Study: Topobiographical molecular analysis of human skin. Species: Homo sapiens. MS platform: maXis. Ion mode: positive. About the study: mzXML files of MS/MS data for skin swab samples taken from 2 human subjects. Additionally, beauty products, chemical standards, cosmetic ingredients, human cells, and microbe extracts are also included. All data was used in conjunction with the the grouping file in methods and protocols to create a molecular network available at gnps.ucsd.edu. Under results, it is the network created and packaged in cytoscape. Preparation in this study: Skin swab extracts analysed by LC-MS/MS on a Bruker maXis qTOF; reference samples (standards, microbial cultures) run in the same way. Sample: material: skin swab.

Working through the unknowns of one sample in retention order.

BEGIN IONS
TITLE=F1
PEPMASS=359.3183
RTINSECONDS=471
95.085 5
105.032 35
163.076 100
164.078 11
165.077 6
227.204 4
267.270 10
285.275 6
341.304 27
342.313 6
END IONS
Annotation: Ion formula C21H43O4+; adduct and structure open.

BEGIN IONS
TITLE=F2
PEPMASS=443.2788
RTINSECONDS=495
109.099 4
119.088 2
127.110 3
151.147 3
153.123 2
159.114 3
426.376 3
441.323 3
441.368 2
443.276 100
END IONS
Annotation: Ion formula probably C25H40NaO5+. This ion alone may not settle the call.

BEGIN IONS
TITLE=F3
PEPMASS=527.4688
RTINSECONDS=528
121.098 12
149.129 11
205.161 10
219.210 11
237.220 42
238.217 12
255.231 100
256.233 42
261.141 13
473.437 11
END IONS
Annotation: Ion formula probably C32H63O5+. Confidence 0.63.
Peak formulas, by exact mass: m/z 473.437 C32H57O2+ (3 H2O lost) | m/z 255.231 C16H31O2+ | m/z 237.220 C16H29O+ | m/z 219.210 C16H27+

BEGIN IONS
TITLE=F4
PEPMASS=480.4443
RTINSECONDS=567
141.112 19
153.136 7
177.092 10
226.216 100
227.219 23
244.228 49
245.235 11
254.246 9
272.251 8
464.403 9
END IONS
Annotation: Ion formula probably C30H58NO3+. A better scan would help confirm this. Confidence 0.85.
Peak formulas, by exact mass: m/z 464.403 C29H54NO3+ (CH4 lost) | m/z 254.246 C16H32NO+ | m/z 244.228 C14H30NO2+ | m/z 226.216 C14H28NO+ | m/z 177.092 C11H13O2+
